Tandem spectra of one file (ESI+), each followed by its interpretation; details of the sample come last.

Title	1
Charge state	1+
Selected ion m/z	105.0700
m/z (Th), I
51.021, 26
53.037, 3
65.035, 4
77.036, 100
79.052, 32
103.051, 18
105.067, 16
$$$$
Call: Best ion formula, uncertain: C8H9+. The call may need more than this one scan. Much of the strong signal is not assigned to this ion.

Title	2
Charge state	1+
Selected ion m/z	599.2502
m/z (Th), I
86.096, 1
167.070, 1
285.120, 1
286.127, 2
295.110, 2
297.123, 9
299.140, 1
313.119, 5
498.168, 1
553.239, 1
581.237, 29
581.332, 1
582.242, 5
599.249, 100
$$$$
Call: Likely formula C33H34N4O7 ([M+H]+, ion C33H35N4O7+). Class: Tetrapyrroles and derivatives. (p = 0.90).
Peak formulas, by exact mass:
599.249 = precursor
581.237 = C33H33N4O6+ (H2O lost)
313.119 = C17H17N2O4+
297.123 = C17H17N2O3+
286.127 = C13H20NO6+

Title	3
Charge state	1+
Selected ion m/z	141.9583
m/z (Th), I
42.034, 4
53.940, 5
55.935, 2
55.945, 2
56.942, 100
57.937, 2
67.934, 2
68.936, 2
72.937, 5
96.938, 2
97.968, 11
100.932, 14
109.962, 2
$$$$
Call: Reads as inorganic or metal-containing ion. (p = 0.80).

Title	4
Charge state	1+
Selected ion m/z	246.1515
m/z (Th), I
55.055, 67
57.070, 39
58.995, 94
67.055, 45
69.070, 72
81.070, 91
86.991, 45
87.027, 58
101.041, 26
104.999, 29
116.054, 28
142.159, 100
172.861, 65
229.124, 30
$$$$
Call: Tentatively 2-octyl-1,3-thiazolidine-4-carboxylic acid, CCCCCCCCC1NC(C(=O)O)CS1 (C12H23NO2S, [M+H]+). Class: Carboxylic acids and derivatives. (p = 0.66).
Candidates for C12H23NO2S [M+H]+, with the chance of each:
2-octyl-1,3-thiazolidine-4-carboxylic acid, CCCCCCCCC1NC(C(=O)O)CS1 66%
other 34%
Peak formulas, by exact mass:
229.124 = C12H21O2S+ (NH3 lost)
142.159 = C9H20N+ (C3H4O2S lost)
104.999 = C3H5O2S+ (C9H19N lost)
101.041 = C5H9S+ (C7H15NO2 lost)
81.070 = C6H9+ (C6H15NO2S lost)
69.070 = C5H9+ (C7H15NO2S lost)
67.055 = C5H7+ (C7H17NO2S lost)
58.995 = C2H3S+ (C10H21NO2 lost)
57.070 = C4H9+ (C8H15NO2S lost)
55.055 = C4H7+ (C8H17NO2S lost)

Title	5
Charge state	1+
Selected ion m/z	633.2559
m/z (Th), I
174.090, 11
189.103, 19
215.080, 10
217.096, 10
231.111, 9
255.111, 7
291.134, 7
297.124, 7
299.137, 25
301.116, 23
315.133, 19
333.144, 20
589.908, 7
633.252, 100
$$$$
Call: Formula: undetermined. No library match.

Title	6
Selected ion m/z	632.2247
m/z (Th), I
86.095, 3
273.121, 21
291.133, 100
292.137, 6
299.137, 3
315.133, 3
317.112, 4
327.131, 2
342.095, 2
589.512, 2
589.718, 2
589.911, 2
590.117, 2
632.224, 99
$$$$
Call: Ranked ion formulas (unconfirmed): C33H34N3O10+ (score 0.10, explains 72%). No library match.

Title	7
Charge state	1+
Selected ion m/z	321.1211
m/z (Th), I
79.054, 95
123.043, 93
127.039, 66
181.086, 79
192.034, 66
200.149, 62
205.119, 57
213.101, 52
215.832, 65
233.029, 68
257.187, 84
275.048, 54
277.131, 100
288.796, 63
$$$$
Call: Neutral losses: CO2 to 277.131. Low-mass fragments fit 127.039 C6H7O3+, 79.054 C6H7+. Formula: undetermined. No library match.

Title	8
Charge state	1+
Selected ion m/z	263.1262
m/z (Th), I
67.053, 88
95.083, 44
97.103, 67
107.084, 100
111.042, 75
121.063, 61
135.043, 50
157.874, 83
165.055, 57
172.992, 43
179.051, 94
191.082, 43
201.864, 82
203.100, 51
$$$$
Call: Low-mass fragments fit 67.053 C5H7+. Formula: undetermined. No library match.

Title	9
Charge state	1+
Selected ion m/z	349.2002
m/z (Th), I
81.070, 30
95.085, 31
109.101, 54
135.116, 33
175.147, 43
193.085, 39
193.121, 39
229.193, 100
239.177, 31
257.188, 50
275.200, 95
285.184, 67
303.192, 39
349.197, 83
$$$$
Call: Neutral losses: CH2O2 + H2O to 285.184, C2H2O3 to 275.200. Low-mass fragments fit 135.116 C10H15+, 109.101 C8H13+, 95.085 C7H11+, 81.070 C6H9+. Formula: undetermined. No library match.

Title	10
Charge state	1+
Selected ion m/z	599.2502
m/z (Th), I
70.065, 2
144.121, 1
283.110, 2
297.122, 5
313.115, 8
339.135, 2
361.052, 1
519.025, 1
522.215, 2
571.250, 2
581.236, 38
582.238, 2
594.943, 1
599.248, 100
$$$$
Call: Likely formula C33H34N4O7 ([M+H]+, ion C33H35N4O7+). Class: Tetrapyrroles and derivatives. (p = 0.86).
Peak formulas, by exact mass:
599.248 = precursor
581.236 = C33H33N4O6+ (H2O lost)
313.115 = C14H19NO7+•
297.122 = C17H17N2O3+
70.065 = C4H8N+

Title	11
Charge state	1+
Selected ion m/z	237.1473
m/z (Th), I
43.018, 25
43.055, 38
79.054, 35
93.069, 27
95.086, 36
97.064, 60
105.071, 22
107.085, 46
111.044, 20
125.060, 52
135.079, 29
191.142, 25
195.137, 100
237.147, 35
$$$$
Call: Best ion formula, uncertain: C14H21O3+. (p = 0.74).
Peak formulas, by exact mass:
237.147 = precursor
195.137 = C12H19O2+ (C2H2O lost)
191.142 = C13H19O+ (CH2O2 lost)
135.079 = C9H11O+ (C5H10O2 lost)
125.060 = C7H9O2+ (C7H12O lost)
111.044 = C6H7O2+ (C8H14O lost)
107.085 = C8H11+ (C6H10O3 lost)
105.071 = C8H9+ (C6H12O3 lost)
97.064 = C6H9O+ (C8H12O2 lost)
95.086 = C7H11+ (C7H10O3 lost)
93.069 = C7H9+ (C7H12O3 lost)
79.054 = C6H7+ (C8H14O3 lost)
43.055 = C3H7+ (C11H14O3 lost)
43.018 = C2H3O+ (C12H18O2 lost)

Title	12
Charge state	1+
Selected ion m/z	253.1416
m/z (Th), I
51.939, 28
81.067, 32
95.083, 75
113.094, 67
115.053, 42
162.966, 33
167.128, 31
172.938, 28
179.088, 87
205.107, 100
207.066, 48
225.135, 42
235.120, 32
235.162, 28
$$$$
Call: Low-mass fragments fit 167.128 C8H15N4+. Formula: undetermined. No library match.

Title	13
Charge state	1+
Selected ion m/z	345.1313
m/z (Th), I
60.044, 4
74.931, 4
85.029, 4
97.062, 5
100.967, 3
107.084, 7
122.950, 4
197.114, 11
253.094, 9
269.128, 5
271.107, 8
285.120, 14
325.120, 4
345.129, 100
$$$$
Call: Low-mass fragments fit 60.044 C2H6NO+. Formula: undetermined. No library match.

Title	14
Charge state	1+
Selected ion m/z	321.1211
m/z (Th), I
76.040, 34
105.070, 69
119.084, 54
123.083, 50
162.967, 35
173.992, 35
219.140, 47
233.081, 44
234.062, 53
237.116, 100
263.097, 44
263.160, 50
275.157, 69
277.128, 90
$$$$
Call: Low-mass fragments fit 105.070 C8H9+, 76.040 C2H6NO2+. Formula: undetermined. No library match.

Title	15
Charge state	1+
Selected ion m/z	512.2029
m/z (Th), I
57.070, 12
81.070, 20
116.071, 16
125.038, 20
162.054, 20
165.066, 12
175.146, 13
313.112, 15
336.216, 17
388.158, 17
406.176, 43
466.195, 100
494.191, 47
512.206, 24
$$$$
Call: Best ion formula, uncertain: C26H30N3O8+. (p = 0.61).
Peak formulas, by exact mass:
512.206 = precursor
494.191 = C26H28N3O7+ (H2O lost)
466.195 = C25H28N3O6+ (CH2O2 lost)
406.176 = C23H24N3O4+ (C3H6O4 lost)
165.066 = C8H9N2O2+
162.054 = C9H8NO2+
81.070 = C6H9+
57.070 = C4H9+

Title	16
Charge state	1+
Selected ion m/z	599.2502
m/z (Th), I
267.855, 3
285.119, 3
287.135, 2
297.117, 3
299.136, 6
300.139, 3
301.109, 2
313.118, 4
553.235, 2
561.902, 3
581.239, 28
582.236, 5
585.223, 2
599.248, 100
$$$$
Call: Best ion formula, uncertain: C33H35N4O7+. (p = 0.52).
Peak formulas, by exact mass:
599.248 = precursor
581.239 = C33H33N4O6+ (H2O lost)
313.118 = C17H17N2O4+
299.136 = C14H21NO6+•
287.135 = C11H19N4O5+
285.119 = C11H17N4O5+

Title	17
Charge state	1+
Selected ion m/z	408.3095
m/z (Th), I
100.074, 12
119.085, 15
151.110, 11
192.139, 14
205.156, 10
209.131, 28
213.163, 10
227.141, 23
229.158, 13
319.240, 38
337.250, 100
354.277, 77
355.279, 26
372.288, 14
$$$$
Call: Best ion formula, uncertain: C24H42NO4+.

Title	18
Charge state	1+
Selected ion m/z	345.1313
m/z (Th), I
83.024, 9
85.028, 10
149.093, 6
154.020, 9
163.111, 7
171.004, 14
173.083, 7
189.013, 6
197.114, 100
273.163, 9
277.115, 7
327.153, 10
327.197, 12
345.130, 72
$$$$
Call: Likely formula C17H22O6 ([M+Na]+, ion C17H22NaO6+). (p = 0.72).
Candidates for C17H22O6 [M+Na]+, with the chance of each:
2-(7-carboxy-4-methylheptoxy)carbonylbenzoic acid, CC(CCCOC(=O)c1ccccc1C(=O)O)CCCC(=O)O 5%
Mono-carboxy isooctyl phthalate, CC(CCCCCCC(=O)O)OC(=O)c1ccccc1C(=O)O 4%
mono(6-carboxy-2-methylheptyl) phthalate, CC(CCCC(C)C(=O)O)COC(=O)c1ccccc1C(=O)O 4%
other 87%
Peak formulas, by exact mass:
345.130 = precursor
197.114 = C9H18NaO3+ (C8H4O3 lost)
163.111 = C11H15O+ (C6H7NaO5 lost)
149.093 = C8H14NaO+ (C9H8O5 lost)
85.028 = C4H5O2+

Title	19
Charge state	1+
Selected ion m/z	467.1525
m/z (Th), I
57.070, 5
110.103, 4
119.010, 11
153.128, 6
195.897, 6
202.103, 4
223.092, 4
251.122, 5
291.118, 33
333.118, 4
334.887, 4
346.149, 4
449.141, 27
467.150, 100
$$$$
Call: Best ion formula, uncertain: C20H28NaO11+.

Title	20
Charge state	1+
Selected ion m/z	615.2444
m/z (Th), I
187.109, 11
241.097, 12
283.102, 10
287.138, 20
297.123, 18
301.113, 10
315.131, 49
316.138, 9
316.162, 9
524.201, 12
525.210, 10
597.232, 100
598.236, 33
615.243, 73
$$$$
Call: [M+H]+ of C33H34N4O8; a weak lead is COc1cc(-c2ccc(N3CCCN(c4ccc(-c5cc(OC)c(C(=O)O)c(OC)c5)cn4)CC3)nc2)cc(OC)c1C(=O)O or something close to it. (p = 0.50).
Candidates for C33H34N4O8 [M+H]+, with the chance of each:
COc1cc(-c2ccc(N3CCCN(c4ccc(-c5cc(OC)c(C(=O)O)c(OC)c5)cn4)CC3)nc2)cc(OC)c1C(=O)O 40%
other 60%
Peak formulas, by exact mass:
615.243 = precursor
597.232 = C33H33N4O7+ (H2O lost)
524.201 = C27H30N3O8+ (C6H5N lost)
315.131 = C14H21NO7+•
301.113 = C11H17N4O6+
297.123 = C17H17N2O3+
287.138 = C16H19N2O3+
241.097 = C14H13N2O2+

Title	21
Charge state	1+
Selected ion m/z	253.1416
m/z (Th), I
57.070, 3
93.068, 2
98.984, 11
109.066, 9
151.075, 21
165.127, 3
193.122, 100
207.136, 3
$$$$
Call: Best ion formula, uncertain: C14H21O4+. (p = 0.72).
Peak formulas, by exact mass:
193.122 = C12H17O2+ (C2H4O2 lost)
151.075 = C9H11O2+ (C5H10O2 lost)

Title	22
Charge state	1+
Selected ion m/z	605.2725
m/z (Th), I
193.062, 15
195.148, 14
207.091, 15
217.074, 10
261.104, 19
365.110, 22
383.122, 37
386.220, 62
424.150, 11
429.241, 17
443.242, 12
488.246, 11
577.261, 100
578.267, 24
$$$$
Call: Likely formula C31H36N6O7 ([M+H]+, ion C31H37N6O7+). Class: Benzene and substituted derivatives. (p = 0.76).
Candidates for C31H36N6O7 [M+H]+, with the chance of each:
CCCCC1=NC2(CCCC2)C(=O)N1Cc1ccc(-c2ccccc2-c2nnn(C3OC(C(=O)O)C(O)C(O)C3O)n2)cc1 44%
O=C(O)C1OC(n2nnc(-c3ccccc3-c3ccc(CN4C(=O)C5(CCCC5)N=C4CCCCO)cc3)n2)C(O)CC1O (in silico) 4%
other 52%
Peak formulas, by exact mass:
424.150 = C22H22N3O6+ (C9H15N3O lost)
383.122 = C20H19N2O6+
365.110 = C15H17N4O7+
217.074 = C15H9N2+
207.091 = C14H11N2+
195.148 = C9H17N5+•

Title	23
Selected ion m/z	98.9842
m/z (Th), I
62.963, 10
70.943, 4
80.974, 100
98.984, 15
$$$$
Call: Reads as inorganic or metal-containing ion. (p = 0.80).

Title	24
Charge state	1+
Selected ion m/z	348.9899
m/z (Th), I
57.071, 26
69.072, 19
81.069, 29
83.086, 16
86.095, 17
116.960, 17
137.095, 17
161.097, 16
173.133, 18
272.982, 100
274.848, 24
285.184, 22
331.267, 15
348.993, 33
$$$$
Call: Low-mass fragments fit 83.086 C6H11+, 81.069 C6H9+. Formula: undetermined. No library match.

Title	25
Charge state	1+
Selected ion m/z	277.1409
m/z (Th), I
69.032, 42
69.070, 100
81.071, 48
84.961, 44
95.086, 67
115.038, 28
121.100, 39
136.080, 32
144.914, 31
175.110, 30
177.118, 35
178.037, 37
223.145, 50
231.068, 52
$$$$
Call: Best ion formula, uncertain: C14H22NaO4+. The call may need more than this one scan. Much of the strong signal is not assigned to this ion.

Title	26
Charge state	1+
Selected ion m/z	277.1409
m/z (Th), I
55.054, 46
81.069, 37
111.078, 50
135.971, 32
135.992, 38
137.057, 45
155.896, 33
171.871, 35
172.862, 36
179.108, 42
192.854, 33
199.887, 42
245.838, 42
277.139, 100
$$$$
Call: Best ion formula, uncertain: C14H22NaO4+. Much of the strong signal is not assigned to this ion.

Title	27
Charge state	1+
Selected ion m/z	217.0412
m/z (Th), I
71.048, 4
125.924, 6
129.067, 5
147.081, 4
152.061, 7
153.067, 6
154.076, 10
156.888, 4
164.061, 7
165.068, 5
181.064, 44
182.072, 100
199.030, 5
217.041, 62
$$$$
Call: Best ion formula, uncertain: C13H10ClO+. The call may need more than this one scan. (p = 0.83).
Peak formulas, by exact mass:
217.041 = precursor
199.030 = C13H8Cl+ (H2O lost)
182.072 = C13H10O+•
181.064 = C13H9O+ (HCl lost)

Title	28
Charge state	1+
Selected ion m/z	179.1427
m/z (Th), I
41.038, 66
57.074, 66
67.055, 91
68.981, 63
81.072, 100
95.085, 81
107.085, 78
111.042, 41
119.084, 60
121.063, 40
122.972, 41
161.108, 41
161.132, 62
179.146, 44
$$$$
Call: Ion formula C12H19O+; adduct and structure open. Much of the strong signal is not assigned to this ion.

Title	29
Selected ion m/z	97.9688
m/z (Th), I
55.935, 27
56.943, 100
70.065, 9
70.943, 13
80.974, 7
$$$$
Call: Reads as inorganic or metal-containing ion. (p = 0.80).

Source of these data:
Organism or sample type: Homo sapiens
Mass spectrometer: 6545 Q-TOF LC/MS
Dataset: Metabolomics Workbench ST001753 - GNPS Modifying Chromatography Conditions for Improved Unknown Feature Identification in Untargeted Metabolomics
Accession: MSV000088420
